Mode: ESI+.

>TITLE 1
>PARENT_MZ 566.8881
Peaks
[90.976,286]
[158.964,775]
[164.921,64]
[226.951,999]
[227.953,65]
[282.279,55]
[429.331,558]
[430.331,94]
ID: Likely inorganic or metal-containing ion. (p = 0.80). tR 10.0 min.

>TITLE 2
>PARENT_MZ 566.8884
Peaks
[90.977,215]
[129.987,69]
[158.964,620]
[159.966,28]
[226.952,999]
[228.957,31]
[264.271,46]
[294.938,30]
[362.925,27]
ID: Likely inorganic or metal-containing ion. (p = 0.80). tR 10.8 min.

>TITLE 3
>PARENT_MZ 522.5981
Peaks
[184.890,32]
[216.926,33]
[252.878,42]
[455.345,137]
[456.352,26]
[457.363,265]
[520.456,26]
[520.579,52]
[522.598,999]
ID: Composition C36H76N+; not identified further. This scan alone may not settle the call. tR 10.1 min.

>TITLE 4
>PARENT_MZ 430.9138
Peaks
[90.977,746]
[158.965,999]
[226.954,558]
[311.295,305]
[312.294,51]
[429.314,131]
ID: Reads as salt cluster ion (C6H6O12Na7+). (p = 0.84). tR 10.8 min.

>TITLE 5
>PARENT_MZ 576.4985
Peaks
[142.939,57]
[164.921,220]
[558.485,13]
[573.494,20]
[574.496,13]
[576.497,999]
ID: Composition C34H67NNaO4+; not identified further. This ion alone may not settle the call. tR 9.6 min.

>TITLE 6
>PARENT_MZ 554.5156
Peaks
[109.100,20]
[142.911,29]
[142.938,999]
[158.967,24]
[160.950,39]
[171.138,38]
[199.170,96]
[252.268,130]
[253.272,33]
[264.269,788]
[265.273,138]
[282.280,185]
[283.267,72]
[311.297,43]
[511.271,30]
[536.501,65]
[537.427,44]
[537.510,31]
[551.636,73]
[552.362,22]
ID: Composition C34H68NO4+; not identified further. Some main peaks are unassigned, so the spectrum may be mixed. tR 9.6 min.

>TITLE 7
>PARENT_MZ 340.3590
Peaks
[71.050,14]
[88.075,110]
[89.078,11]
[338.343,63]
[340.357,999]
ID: Ion formula probably C22H46NO+. This scan alone may not settle the call. (p = 0.86). tR 9.4 min.
Ranked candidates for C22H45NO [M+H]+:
- Docosanamide, CCCCCCCCCCCCCCCCCCCCCC(N)=O 0.04
- 4-octadecylmorpholine, CCCCCCCCCCCCCCCCCCN1CCOCC1 0.03
- N-octadecylbutanamide, CCCCCCCCCCCCCCCCCCNC(=O)CCC 0.03
- something else 0.90
Annotated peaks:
- 71.050 = C4H7O+
- 88.075 = C4H10NO+
- 340.357 = C22H46NO+ (precursor)

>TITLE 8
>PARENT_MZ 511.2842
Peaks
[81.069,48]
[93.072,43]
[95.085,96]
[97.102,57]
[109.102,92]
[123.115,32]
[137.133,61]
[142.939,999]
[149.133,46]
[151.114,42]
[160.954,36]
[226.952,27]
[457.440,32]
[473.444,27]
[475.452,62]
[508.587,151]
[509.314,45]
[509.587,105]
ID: Low-mass fragments fit 137.133 C10H17+, 97.102 C7H13+. tR 9.6 min.

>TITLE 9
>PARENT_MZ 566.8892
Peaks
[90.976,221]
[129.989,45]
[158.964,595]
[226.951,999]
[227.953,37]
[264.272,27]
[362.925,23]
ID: Likely inorganic or metal-containing ion. (p = 0.80). tR 10.8 min.

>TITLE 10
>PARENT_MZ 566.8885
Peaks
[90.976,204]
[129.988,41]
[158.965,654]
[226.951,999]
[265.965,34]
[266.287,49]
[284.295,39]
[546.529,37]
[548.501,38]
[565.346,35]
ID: Likely inorganic or metal-containing ion. (p = 0.80). tR 10.6 min.

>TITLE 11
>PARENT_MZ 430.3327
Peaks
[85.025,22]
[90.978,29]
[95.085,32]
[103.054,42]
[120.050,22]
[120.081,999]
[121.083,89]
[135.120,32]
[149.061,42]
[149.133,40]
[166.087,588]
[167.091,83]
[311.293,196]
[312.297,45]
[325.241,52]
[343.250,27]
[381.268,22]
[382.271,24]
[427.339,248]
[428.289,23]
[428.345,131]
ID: A weak lead: FA 18:1 amide of phenylalanine, C27H43NO3, [M+H]+. (p = 0.58). tR 8.4 min.
Annotated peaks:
- 103.054 = C8H7+
- 120.081 = C8H10N+
- 149.133 = C11H17+
- 166.087 = C9H12NO2+

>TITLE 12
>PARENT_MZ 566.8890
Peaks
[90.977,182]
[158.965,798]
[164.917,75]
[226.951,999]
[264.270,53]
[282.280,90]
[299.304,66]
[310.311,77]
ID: Likely inorganic or metal-containing ion. (p = 0.80). tR 9.9 min.

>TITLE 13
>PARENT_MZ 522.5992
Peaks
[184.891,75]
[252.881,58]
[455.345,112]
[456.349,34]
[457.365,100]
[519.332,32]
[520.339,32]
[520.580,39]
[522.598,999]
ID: Composition C36H76N+; not identified further. This scan alone may not settle the call. tR 10.0 min.

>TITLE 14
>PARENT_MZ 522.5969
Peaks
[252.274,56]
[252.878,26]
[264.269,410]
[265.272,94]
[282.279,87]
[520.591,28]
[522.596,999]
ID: Ion formula probably C36H76N+. This scan alone may not settle the call. tR 10.9 min.

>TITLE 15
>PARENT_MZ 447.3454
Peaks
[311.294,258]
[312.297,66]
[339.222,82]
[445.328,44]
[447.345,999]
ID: Ion formula probably C26H48NaO4+. (p = 0.51). tR 8.5 min.
Ranked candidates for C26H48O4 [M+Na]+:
- DINCH, CC(C)CCCCCCOC(=O)C1CCCCC1C(=O)OCCCCCCC(C)C 0.22
- something else 0.78
Annotated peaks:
- 311.294 = C20H39O2+
- 447.345 = C26H48NaO4+ (precursor)

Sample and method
Species: Mus musculus
Acquired on: impact
Preparation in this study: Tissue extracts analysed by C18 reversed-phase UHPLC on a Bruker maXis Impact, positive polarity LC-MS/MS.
Run details: material: cervix; method: C18 RP-UHPLC positive maXis Impact
